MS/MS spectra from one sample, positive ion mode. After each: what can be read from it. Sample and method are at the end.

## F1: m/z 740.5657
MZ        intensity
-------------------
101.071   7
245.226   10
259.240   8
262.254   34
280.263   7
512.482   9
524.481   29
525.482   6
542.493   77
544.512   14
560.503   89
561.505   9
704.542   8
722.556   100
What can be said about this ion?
Likely the lipid HexCer 36:3;O3 (C42H77NO9, [M+H]+). It comes off at 14.8 min.
Assigned peaks: m/z 245.226 C18H29+; m/z 259.240 C19H31+; m/z 280.263 C18H34NO+; m/z 512.482 C35H62NO+; m/z 542.493 C36H64NO2+ loss of C6H14O7; m/z 560.503 C36H66NO3+ loss of C6H12O6; m/z 704.542 C42H74NO7+ loss of 2 H2O; m/z 722.556 C42H76NO8+ loss of H2O

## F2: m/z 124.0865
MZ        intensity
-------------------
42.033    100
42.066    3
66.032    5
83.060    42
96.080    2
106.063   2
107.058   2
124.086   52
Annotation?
The ion is C6H10N3+. This scan alone may not settle the call. It comes off at 15.3 min.

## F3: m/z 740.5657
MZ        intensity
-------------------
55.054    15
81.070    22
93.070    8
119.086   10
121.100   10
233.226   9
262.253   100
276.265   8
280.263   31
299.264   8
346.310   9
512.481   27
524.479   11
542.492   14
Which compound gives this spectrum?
Ion formula probably C42H78NO9+. It comes off at 14.8 min.
Assigned peaks: m/z 55.054 C4H7+; m/z 81.070 C6H9+; m/z 93.070 C7H9+; m/z 119.086 C9H11+; m/z 121.100 C9H13+; m/z 233.226 C17H29+; m/z 262.253 C18H32N+; m/z 280.263 C18H34NO+; m/z 346.310 C23H40NO+; m/z 512.481 C35H62NO+; m/z 542.492 C36H64NO2+ loss of C6H14O7

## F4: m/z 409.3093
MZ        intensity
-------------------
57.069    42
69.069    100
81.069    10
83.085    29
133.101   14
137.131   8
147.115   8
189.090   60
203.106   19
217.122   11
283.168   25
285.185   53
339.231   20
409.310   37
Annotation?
C28H41O2+; most likely C28H40O2 as [M+H]+. No structure assigned. Likely class: Steroids and steroid derivatives. It comes off at 14.5 min.
Assigned peaks: m/z 57.069 C4H9+; m/z 69.069 C5H9+; m/z 81.069 C6H9+; m/z 83.085 C6H11+; m/z 133.101 C10H13+; m/z 189.090 C12H13O2+; m/z 203.106 C13H15O2+; m/z 217.122 C14H17O2+ loss of C14H24; m/z 283.168 C19H23O2+ loss of C9H18; m/z 285.185 C19H25O2+ loss of C9H16; m/z 339.231 C23H31O2+ loss of C5H10; m/z 409.310 C28H41O2+ precursor
Chance of each structure for C28H40O2 [M+H]+: ganodesterone, CC(C)C(C)C=CC(C)C1CCC2C3=CC(=O)C4=CC(=O)CCC4(C)C3CCC21C, p=0.14; CC(C)C(C)C=CC(C)C1CCC2C3=C(CCC21C)C1(C)CCC(=O)CC1=CC3=O (in silico), p=0.10; not listed, p=0.76

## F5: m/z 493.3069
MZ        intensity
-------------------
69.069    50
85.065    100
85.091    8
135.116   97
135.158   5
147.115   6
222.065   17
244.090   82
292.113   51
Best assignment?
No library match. Formula: undetermined. By mass alone: 135.116 C10H15+, 85.065 C5H9O+. It comes off at 14.5 min.

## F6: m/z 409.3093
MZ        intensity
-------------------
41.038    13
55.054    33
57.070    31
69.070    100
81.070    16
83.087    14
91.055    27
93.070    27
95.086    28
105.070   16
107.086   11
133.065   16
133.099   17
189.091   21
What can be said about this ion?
Ion formula probably C28H41O2+. It comes off at 14.6 min.
Assigned peaks: m/z 41.038 C3H5+; m/z 55.054 C4H7+; m/z 57.070 C4H9+; m/z 69.070 C5H9+; m/z 81.070 C6H9+; m/z 91.055 C7H7+; m/z 93.070 C7H9+; m/z 95.086 C7H11+; m/z 105.070 C8H9+; m/z 107.086 C8H11+; m/z 133.065 C9H9O+; m/z 189.091 C12H13O2+

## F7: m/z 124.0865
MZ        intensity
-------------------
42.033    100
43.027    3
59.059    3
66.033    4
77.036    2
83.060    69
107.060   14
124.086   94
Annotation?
The ion is C6H10N3+. This scan alone may not settle the call. It comes off at 14.8 min.
Assigned peaks: m/z 42.033 C2H4N+ loss of C4H6N2; m/z 83.060 C4H7N2+ loss of C2H3N; m/z 107.060 C6H7N2+ loss of NH3; m/z 124.086 C6H10N3+ precursor

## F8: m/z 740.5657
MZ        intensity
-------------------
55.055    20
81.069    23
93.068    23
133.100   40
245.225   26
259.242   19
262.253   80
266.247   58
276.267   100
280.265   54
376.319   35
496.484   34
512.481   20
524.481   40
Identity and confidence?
Likely the lipid HexCer 36:3;O3 (C42H77NO9, [M+H]+). It comes off at 14.7 min.
Assigned peaks: m/z 55.055 C4H7+; m/z 81.069 C6H9+; m/z 133.100 C10H13+; m/z 245.225 C18H29+; m/z 259.242 C19H31+; m/z 262.253 C18H32N+; m/z 266.247 C17H32NO+; m/z 276.267 C19H34N+; m/z 376.319 C24H42NO2+; m/z 512.481 C35H62NO+

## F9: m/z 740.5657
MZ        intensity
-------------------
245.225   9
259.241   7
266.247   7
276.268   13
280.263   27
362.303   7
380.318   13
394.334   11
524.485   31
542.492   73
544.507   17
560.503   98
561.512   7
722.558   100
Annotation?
The ion is C42H78NO9+. It comes off at 14.7 min.
Assigned peaks: m/z 245.225 C18H29+; m/z 259.241 C19H31+; m/z 266.247 C17H32NO+; m/z 276.268 C19H34N+; m/z 280.263 C18H34NO+; m/z 362.303 C23H40NO2+; m/z 542.492 C36H64NO2+ loss of C6H14O7; m/z 544.507 C36H66NO2+ loss of C6H12O7; m/z 560.503 C36H66NO3+ loss of C6H12O6

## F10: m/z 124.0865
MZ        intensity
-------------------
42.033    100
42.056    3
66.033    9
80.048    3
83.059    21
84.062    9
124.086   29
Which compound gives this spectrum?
C6H10N3+; most likely C6H9N3 as [M+H]+. No structure assigned. It comes off at 15.0 min.
Assigned peaks: m/z 42.033 C2H4N+ loss of C4H6N2; m/z 66.033 C4H4N+ loss of C2H6N2; m/z 83.059 C4H7N2+ loss of C2H3N; m/z 124.086 C6H10N3+ precursor
Chance of each structure for C6H9N3 [M+H]+: 2,4,6-trimethyl-1,3,5-triazine, Cc1nc(C)nc(C)n1, p=0.31; not listed, p=0.69

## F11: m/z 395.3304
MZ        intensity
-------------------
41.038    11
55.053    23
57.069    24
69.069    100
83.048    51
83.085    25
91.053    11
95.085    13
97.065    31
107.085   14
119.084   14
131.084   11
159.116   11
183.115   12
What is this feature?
C28H43O+; most likely C28H42O as [M+H]+. No structure assigned. Likely class: Steroids and steroid derivatives. It comes off at 15.3 min.
Assigned peaks: m/z 41.038 C3H5+; m/z 55.053 C4H7+; m/z 57.069 C4H9+; m/z 69.069 C5H9+; m/z 83.048 C5H7O+; m/z 83.085 C6H11+; m/z 95.085 C7H11+; m/z 97.065 C6H9O+; m/z 107.085 C8H11+; m/z 119.084 C9H11+; m/z 159.116 C12H15+
Chance of each structure for C28H42O [M+H]+: CC(C)C(C)C=CC(C)C1CCC2=C3CCC4=CC(=O)CCC4(C)C3CCC21C (in silico), p=0.14; CC(C)C(C)C=CC(C)C1CCC2C1CCC1C3(C)CCC(=O)C=C3C=CC21C, p=0.05; not listed, p=0.81

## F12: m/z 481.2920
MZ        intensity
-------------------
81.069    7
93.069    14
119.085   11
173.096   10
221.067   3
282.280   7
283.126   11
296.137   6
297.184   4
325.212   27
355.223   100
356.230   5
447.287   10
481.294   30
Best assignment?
C28H42NaO5+; most likely C28H42O5 as [M+Na]+. No structure assigned. Likely class: Prenol lipids. This scan alone may not settle the call. It comes off at 15.0 min.
Assigned peaks: m/z 81.069 C6H9+; m/z 93.069 C7H9+; m/z 119.085 C9H11+; m/z 173.096 C12H13O+; m/z 325.212 C20H30NaO2+ loss of C8H12O3; m/z 355.223 C21H32NaO3+ loss of C7H10O2; m/z 481.294 C28H42NaO5+ precursor
Chance of each structure for C28H42O5 [M+Na]+: Chaxine B, CC(C)C(C)C=CC(C)C1CCC2C(=CC(=O)OC3(C)CCC(O)CC3=O)C(=O)CCC21C, p=0.29; CC(C)C(C)C=CC(C)C1CCC2C(=CC(=O)OC3CCC(C)(O)C(=O)C3)C(=O)CCC21C, p=0.04; not listed, p=0.67

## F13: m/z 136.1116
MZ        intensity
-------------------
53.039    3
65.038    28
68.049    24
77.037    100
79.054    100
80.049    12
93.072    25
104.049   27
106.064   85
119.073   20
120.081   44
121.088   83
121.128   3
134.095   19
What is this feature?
The ion is C9H14N+. This scan alone may not settle the call. It comes off at 14.7 min.

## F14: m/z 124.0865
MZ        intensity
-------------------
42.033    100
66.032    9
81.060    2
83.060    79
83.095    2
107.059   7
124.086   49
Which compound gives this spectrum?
The ion is C6H10N3+. This scan alone may not settle the call. It comes off at 15.3 min.
Assigned peaks: m/z 42.033 C2H4N+ loss of C4H6N2; m/z 83.060 C4H7N2+ loss of C2H3N; m/z 107.059 C6H7N2+ loss of NH3; m/z 124.086 C6H10N3+ precursor

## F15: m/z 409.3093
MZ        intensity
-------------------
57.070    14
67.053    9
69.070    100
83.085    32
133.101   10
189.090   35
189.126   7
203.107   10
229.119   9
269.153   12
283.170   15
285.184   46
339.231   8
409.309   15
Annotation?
C28H41O2+; most likely C28H40O2 as [M+H]+. No structure assigned. It comes off at 14.6 min.
Assigned peaks: m/z 57.070 C4H9+; m/z 69.070 C5H9+; m/z 83.085 C6H11+; m/z 133.101 C10H13+; m/z 189.090 C12H13O2+; m/z 269.153 C18H21O2+ loss of C10H20; m/z 285.184 C19H25O2+ loss of C9H16; m/z 339.231 C23H31O2+ loss of C5H10; m/z 409.309 C28H41O2+ precursor
Chance of each structure for C28H40O2 [M+H]+: ganodesterone, CC(C)C(C)C=CC(C)C1CCC2C3=CC(=O)C4=CC(=O)CCC4(C)C3CCC21C, p=0.14; CC(C)C(C)C=CC(C)C1CCC2C3=C(CCC21C)C1(C)CCC(=O)CC1=CC3=O (in silico), p=0.10; not listed, p=0.76

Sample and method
Species: Aspergillus section Flavi
MS platform: Agilent Quadrupole Time-of-Flight LC/MS
This injection: material: agar culture plugs; time: 7 days; medium: Czapek yeast agar (CYA); extract: isopropanol:ethyl acetate (1:3) with 1% formic acid
Study: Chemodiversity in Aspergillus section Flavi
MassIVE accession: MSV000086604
